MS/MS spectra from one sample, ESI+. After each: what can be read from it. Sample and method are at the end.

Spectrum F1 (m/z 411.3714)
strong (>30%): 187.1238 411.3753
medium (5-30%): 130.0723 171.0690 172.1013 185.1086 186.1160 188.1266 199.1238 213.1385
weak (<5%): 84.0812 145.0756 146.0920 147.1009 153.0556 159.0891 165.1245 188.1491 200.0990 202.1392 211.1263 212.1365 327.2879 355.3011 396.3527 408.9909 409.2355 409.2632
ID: By mass alone: 146.0920 C5H12N3O2+, 145.0756 C9H9N2+. RT 11.9 min.

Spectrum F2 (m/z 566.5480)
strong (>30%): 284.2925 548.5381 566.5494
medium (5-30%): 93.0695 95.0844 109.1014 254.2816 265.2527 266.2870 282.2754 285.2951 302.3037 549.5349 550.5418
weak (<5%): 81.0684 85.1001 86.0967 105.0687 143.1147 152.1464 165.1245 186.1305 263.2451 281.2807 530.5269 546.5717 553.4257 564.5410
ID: By mass alone: 109.1014 C8H13+, 93.0695 C7H9+. RT 9.8 min.

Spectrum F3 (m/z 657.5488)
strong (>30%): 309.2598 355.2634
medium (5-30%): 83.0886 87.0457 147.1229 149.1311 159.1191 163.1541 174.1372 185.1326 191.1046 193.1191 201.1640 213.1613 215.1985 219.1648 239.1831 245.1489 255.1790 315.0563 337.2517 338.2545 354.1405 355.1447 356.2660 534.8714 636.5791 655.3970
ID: Unknown. RT 11.8 min.

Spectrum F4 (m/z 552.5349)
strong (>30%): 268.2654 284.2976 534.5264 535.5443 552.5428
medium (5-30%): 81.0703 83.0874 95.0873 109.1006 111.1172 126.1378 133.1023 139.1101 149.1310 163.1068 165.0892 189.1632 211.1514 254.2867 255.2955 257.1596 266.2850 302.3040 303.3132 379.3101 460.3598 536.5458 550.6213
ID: Ion formula C35H70NO3+; adduct and structure open. RT 9.9 min.

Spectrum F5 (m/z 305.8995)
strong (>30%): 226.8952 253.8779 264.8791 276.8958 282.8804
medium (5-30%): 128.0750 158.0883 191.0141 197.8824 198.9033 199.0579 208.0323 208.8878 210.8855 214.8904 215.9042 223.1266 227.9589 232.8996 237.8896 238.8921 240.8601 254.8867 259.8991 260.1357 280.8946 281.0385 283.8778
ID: Reads as inorganic or metal-containing ion. RT 12.7 min.

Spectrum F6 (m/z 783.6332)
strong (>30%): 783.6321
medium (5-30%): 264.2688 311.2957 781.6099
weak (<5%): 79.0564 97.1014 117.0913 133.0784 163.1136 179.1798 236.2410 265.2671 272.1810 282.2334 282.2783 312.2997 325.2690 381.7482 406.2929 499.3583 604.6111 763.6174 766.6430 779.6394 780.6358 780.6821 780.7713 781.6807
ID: By mass alone: 97.1014 C7H13+. RT 9.4 min.

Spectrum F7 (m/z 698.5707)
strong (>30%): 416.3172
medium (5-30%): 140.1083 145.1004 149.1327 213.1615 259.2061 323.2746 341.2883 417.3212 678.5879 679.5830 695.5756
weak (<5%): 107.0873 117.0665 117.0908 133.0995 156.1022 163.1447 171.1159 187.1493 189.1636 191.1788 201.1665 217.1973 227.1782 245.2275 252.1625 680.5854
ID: By mass alone: 149.1327 C11H17+, 145.1004 C11H13+. RT 12.0 min.

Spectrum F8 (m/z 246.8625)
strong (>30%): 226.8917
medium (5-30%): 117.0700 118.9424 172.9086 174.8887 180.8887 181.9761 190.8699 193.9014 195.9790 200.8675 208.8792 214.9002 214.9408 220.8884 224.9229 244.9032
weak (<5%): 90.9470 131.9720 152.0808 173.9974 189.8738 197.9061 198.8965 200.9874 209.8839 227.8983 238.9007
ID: Reads as inorganic or metal-containing ion. RT 10.4 min.

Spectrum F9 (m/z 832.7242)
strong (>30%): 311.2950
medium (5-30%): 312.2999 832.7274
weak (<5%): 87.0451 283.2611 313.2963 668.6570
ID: Best ion formula, uncertain: C48H98NO9+. RT 12.0 min.

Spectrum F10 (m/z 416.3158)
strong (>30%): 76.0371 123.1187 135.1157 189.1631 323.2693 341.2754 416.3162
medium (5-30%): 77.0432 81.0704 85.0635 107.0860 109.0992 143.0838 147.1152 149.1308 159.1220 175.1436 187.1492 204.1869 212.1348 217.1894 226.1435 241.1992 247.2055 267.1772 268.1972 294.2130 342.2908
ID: Best ion formula, uncertain: C26H42NO3+. Some main peaks are unassigned, so the spectrum may be mixed. RT 10.0 min.

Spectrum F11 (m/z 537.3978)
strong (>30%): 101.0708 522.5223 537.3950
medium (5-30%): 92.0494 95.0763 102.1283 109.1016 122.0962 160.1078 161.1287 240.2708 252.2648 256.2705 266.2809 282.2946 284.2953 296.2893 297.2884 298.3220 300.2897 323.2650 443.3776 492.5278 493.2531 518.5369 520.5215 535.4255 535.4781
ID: By mass alone: 160.1078 C6H14N3O2+, 122.0962 C8H12N+, 101.0708 C4H9N2O+, 92.0494 C6H6N+. RT 9.7 min.

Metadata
Organism: Homo sapiens
Acquired on: maXis
Extract: 90% ethanol
Material: feces (swab extract)
Method: RP C18 LC-MS/MS positive, maXis qTOF
Data set: AMG 500 antibiotics 09222016
Keywords: Fecal, American Gut, antibiotic
